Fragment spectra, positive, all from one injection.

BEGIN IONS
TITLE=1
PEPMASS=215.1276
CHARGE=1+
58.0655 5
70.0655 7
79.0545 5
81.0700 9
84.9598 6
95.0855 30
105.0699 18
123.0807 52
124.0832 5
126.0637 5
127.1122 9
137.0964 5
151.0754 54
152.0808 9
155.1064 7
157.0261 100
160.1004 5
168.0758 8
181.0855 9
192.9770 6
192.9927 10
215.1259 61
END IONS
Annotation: Tentative composition C11H19O4+. This scan alone may not settle the call. Estimated probability 0.75. Elutes at 14 s.
Fragment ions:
  79.0545 = C6H7+
  81.0700 = C6H9+
  95.0855 = C7H11+
  105.0699 = C8H9+
  123.0807 = C8H11O+ loss of C3H8O3
  127.1122 = C8H15O+ loss of C3H4O3
  137.0964 = C9H13O+ loss of C2H6O3
  151.0754 = C9H11O2+ loss of C2H8O2
  155.1064 = C9H15O2+ loss of C2H4O2
  181.0855 = C10H13O3+ loss of CH6O
  215.1259 = C11H19O4+ precursor

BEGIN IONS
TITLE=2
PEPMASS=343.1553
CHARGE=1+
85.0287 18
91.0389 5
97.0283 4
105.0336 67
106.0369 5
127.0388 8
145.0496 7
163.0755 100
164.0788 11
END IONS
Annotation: Likely Di(propylene glycol) dibenzoate, CC(COCC(C)OC(=O)c1ccccc1)OC(=O)c1ccccc1 or a close isomer (C20H22O5, [M+H]+). Class: Benzene and substituted derivatives. Estimated probability 0.77. Elutes at 14 s.
Chance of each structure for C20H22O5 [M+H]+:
  Di(propylene glycol) dibenzoate, CC(COCC(C)OC(=O)c1ccccc1)OC(=O)c1ccccc1: 43%
  2-(2-benzoyloxypropoxy)propyl benzoate, CC(COC(=O)c1ccccc1)OCC(C)OC(=O)c1ccccc1: 18%
  2-(1-benzoyloxypropan-2-yloxy)propyl benzoate, CC(COC(=O)c1ccccc1)OC(C)COC(=O)c1ccccc1: 6%
  3-(3-benzoyloxypropoxy)propyl benzoate, O=C(OCCCOCCCOC(=O)c1ccccc1)c1ccccc1: 5%
  something else: 28%
Fragment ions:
  85.0287 = C4H5O2+
  91.0389 = C3H7O3+
  97.0283 = C5H5O2+
  105.0336 = C7H5O+
  127.0388 = C6H7O3+
  145.0496 = C6H9O4+
  163.0755 = C10H11O2+

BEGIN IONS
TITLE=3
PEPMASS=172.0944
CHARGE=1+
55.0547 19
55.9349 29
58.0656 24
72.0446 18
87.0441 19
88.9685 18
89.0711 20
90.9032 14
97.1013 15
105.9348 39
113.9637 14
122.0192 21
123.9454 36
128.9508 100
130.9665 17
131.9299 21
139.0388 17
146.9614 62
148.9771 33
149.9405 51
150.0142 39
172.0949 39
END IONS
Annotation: Small ions: 58.0656 C3H8N+. Elutes at 15 s.

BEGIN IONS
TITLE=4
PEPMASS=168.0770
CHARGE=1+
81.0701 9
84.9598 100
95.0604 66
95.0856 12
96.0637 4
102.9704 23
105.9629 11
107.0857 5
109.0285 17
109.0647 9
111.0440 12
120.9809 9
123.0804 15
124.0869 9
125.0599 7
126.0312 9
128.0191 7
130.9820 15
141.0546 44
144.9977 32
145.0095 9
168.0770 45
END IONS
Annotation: Tentative composition C7H10N3O2+. Elutes at 15 s.

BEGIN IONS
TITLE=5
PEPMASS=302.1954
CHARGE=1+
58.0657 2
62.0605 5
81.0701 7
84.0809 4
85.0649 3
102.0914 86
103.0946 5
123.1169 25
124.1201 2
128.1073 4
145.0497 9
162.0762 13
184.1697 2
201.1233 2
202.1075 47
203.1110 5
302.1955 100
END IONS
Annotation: [M+H]+ of C15H27NO5; a weak lead is CC1(C)CC(OC(=O)CCC(=O)O)CC(C)(C)N1CCO or something close to it. Estimated probability 0.51. Elutes at 16 s.
Chance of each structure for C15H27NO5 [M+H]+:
  CC1(C)CC(O)CC(C)(C)N1CCOC(=O)CCC(=O)O: 30%
  CC1(C)CC(OC(=O)CCC(=O)O)CC(C)(C)N1CCO: 30%
  something else: 40%
Fragment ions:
  62.0605 = C2H8NO+
  81.0701 = C6H9+
  84.0809 = C5H10N+
  102.0914 = C5H12NO+
  123.1169 = C9H15+
  128.1073 = C7H14NO+
  145.0497 = C6H9O4+
  162.0762 = C6H12NO4+
  202.1075 = C9H16NO4+
  302.1955 = C15H28NO5+ precursor

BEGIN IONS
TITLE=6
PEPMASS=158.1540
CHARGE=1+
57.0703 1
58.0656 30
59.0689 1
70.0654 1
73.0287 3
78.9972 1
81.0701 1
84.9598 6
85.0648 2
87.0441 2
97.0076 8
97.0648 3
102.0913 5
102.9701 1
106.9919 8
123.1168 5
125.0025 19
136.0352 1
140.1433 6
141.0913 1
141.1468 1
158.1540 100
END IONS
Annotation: [M+H]+ of C9H19NO; best candidate, uncertain: 2,2,6,6-Tetramethyl-4-piperidinol, CC1(C)CC(O)CC(C)(C)N1. Estimated probability 0.56. Elutes at 17 s.
Chance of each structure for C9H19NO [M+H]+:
  2,2,6,6-Tetramethyl-4-piperidinol, CC1(C)CC(O)CC(C)(C)N1: 56%
  something else: 44%
Fragment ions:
  57.0703 = C4H9+
  58.0656 = C3H8N+
  81.0701 = C6H9+ loss of C3H11NO
  85.0648 = C5H9O+ loss of C4H11N
  102.0913 = C5H12NO+ loss of C4H8
  123.1168 = C9H15+ loss of H2O + NH3
  140.1433 = C9H18N+ loss of H2O
  158.1540 = C9H20NO+ precursor

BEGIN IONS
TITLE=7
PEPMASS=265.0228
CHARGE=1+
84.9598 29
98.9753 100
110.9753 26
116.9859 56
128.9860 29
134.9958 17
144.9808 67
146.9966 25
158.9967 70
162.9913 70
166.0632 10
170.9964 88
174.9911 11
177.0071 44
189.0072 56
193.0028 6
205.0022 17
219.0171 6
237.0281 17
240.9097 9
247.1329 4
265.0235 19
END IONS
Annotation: Reads as calcium adduct ion (CaC7H13O8+). Estimated probability 0.97. Elutes at 17 s.

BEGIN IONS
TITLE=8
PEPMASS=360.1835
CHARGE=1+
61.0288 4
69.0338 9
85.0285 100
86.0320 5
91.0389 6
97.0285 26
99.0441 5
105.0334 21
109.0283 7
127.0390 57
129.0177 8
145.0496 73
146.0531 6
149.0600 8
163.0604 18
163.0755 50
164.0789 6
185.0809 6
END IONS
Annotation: [M+NH4]+ of C20H22O5; a weak lead is Di(propylene glycol) dibenzoate, CC(COCC(C)OC(=O)c1ccccc1)OC(=O)c1ccccc1 or something close to it. Class: Benzene and substituted derivatives. This scan alone may not settle the call. Estimated probability 0.59. Elutes at 17 s.
Chance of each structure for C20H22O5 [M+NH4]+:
  Di(propylene glycol) dibenzoate, CC(COCC(C)OC(=O)c1ccccc1)OC(=O)c1ccccc1: 26%
  2-(2-benzoyloxypropoxy)propyl benzoate, CC(COC(=O)c1ccccc1)OCC(C)OC(=O)c1ccccc1: 13%
  2-(1-benzoyloxypropan-2-yloxy)propyl benzoate, CC(COC(=O)c1ccccc1)OC(C)COC(=O)c1ccccc1: 7%
  3-(3-benzoyloxypropoxy)propyl benzoate, O=C(OCCCOCCCOC(=O)c1ccccc1)c1ccccc1: 4%
  something else: 50%
Fragment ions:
  61.0288 = C2H5O2+
  69.0338 = C4H5O+
  85.0285 = C4H5O2+
  91.0389 = C3H7O3+
  97.0285 = C5H5O2+
  99.0441 = C5H7O2+
  105.0334 = C7H5O+
  109.0283 = C6H5O2+
  127.0390 = C6H7O3+
  129.0177 = C5H5O4+
  145.0496 = C6H9O4+
  149.0600 = C9H9O2+
  163.0604 = C6H11O5+
  163.0755 = C10H11O2+
  185.0809 = C9H13O4+

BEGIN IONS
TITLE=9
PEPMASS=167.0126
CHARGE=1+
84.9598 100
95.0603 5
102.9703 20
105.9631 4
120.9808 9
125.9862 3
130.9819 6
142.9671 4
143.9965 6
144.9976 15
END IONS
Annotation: Likely inorganic or metal-containing ion. Estimated probability 0.80. Elutes at 17 s.

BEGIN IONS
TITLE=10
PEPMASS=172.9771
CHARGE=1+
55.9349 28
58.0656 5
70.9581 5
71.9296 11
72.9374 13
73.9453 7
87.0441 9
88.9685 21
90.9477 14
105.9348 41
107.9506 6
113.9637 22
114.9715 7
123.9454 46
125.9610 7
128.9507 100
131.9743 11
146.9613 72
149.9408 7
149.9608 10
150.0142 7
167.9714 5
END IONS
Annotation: Likely inorganic or metal-containing ion. Estimated probability 0.80. Elutes at 18 s.

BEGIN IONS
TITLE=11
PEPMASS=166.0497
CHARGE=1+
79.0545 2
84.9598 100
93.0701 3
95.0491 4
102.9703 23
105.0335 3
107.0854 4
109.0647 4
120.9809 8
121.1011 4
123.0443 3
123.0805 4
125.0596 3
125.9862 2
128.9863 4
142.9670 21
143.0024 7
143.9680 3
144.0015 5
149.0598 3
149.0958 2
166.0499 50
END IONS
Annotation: Tentative composition C8H8NO3+. This scan alone may not settle the call. Some main peaks are unassigned, so the spectrum may be mixed. Elutes at 19 s.

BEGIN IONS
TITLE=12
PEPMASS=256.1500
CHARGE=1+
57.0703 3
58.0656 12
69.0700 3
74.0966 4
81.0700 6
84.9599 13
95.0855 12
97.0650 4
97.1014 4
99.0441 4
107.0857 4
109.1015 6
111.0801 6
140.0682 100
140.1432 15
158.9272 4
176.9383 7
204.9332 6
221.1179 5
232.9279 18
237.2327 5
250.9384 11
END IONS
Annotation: Small ions: 140.1432 C9H18N+, 109.1015 C8H13+, 58.0656 C3H8N+. Elutes at 20 s.

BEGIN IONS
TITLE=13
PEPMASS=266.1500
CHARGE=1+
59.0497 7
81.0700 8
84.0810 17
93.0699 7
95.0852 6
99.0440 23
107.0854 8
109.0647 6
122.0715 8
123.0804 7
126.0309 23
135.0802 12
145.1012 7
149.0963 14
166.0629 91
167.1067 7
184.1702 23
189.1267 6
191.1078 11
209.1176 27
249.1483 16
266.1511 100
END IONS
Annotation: Small ions: 84.0810 C5H10N+, 59.0497 C3H7O+. Ranked ion formulas (unconfirmed): C13H20N3O3+ (94% of fragment height). Elutes at 20 s.

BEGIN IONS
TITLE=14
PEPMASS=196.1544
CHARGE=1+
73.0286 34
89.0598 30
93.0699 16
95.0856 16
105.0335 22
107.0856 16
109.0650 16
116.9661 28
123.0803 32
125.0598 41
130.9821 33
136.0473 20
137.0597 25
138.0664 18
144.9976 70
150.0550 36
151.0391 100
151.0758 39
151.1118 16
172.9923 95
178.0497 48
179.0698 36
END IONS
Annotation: Composition C8H22NO4+; not identified further. This scan alone may not settle the call. Some main peaks are unassigned, so the spectrum may be mixed. Elutes at 23 s.

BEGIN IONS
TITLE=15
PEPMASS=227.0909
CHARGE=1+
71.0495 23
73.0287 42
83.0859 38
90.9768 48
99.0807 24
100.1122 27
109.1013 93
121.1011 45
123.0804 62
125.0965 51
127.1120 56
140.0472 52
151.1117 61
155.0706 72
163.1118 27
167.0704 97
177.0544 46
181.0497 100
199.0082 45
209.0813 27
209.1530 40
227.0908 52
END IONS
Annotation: Losses from the precursor: H2O to 209.0813, C2H6O to 181.0497, C2H4O2 to 167.0704. Small ions: 83.0859 C6H11+, 73.0287 C3H5O2+. Elutes at 23 s.

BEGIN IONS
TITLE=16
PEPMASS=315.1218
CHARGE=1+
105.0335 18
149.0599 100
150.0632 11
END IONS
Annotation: [M+H]+ of C18H18O5, probably Diethylene glycol dibenzoate, O=C(OCCOCCOC(=O)c1ccccc1)c1ccccc1. Estimated probability 0.84. Elutes at 23 s.
Chance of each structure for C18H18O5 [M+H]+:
  Diethylene glycol dibenzoate, O=C(OCCOCCOC(=O)c1ccccc1)c1ccccc1: 84%
  something else: 16%
Fragment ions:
  105.0335 = C7H5O+ benzoyl
  149.0599 = C9H9O2+

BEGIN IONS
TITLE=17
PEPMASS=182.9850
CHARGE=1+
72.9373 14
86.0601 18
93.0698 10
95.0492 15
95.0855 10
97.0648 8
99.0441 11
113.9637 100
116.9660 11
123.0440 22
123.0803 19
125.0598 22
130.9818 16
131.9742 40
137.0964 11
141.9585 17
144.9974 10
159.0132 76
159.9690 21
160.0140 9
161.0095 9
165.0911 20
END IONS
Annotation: Reads as iron adduct ion (FeC5H7N2O2+). Estimated probability 0.93. Elutes at 23 s.

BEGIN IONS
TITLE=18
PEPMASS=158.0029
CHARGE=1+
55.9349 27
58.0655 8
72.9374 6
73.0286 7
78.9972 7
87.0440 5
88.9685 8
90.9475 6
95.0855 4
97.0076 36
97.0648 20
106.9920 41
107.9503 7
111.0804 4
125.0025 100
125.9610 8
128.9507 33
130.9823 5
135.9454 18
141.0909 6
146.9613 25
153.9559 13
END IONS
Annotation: Not annotated. Elutes at 24 s.

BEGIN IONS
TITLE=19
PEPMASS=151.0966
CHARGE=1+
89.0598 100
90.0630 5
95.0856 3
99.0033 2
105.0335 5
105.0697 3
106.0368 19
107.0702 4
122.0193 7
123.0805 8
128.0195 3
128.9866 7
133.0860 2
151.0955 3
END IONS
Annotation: Ion C6H15O4+, likely [M+H]+ of C6H14O4; structure open. This scan alone may not settle the call. Estimated probability 0.84. Elutes at 24 s.
Chance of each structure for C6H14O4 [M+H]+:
  Triethylene glycol, OCCOCCOCCO: 42%
  something else: 58%
Fragment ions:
  89.0598 = C4H9O2+ loss of C2H6O2
  151.0955 = C6H15O4+ precursor

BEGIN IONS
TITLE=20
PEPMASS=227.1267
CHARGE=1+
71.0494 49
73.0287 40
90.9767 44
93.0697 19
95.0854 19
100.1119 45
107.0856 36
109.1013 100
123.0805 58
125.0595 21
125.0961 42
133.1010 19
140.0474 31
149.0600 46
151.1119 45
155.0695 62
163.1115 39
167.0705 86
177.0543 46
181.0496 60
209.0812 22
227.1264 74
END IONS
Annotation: Tentative composition C12H19O4+. This scan alone may not settle the call. Estimated probability 0.78. Elutes at 24 s.
Chance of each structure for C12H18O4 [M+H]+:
  O=C1CCC(=O)OCC2CCCCC2CO1: 10%
  CC(=O)OC(CC1C(C=O)C1(C)C)C(C)=O: 4%
  something else: 86%
Fragment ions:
  71.0494 = C4H7O+
  73.0287 = C3H5O2+
  93.0697 = C7H9+
  95.0854 = C7H11+
  107.0856 = C8H11+
  109.1013 = C8H13+
  123.0805 = C8H11O+
  125.0595 = C7H9O2+
  125.0961 = C8H13O+
  133.1010 = C10H13+ loss of C2H6O4
  149.0600 = C9H9O2+ loss of C3H10O2
  151.1119 = C10H15O+ loss of C2H4O3
  155.0695 = C8H11O3+ loss of C4H8O
  163.1115 = C11H15O+ loss of CH2O2 + H2O
  167.0705 = C9H11O3+ loss of C3H8O
  227.1264 = C12H19O4+ precursor

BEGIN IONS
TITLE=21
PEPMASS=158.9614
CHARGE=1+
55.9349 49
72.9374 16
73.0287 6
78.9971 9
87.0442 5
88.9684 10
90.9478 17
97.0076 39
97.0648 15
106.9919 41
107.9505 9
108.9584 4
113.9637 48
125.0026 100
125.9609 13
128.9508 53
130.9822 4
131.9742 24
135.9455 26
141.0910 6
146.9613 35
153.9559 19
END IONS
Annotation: Likely inorganic or metal-containing ion. Estimated probability 0.80. Elutes at 25 s.

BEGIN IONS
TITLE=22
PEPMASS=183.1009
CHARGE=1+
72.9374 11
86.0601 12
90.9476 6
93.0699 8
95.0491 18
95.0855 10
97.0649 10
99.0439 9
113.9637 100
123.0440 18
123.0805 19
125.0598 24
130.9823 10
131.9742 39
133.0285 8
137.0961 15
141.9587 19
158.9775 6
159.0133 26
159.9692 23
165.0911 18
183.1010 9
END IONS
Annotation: Composition C10H15O3+; not identified further. This scan alone may not settle the call. Some main peaks are unassigned, so the spectrum may be mixed. Elutes at 25 s.

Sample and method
Acquired on: Q Exactive
Run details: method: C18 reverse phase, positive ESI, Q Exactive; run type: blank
Tags: SEED, untargeted metabolomics, fecal
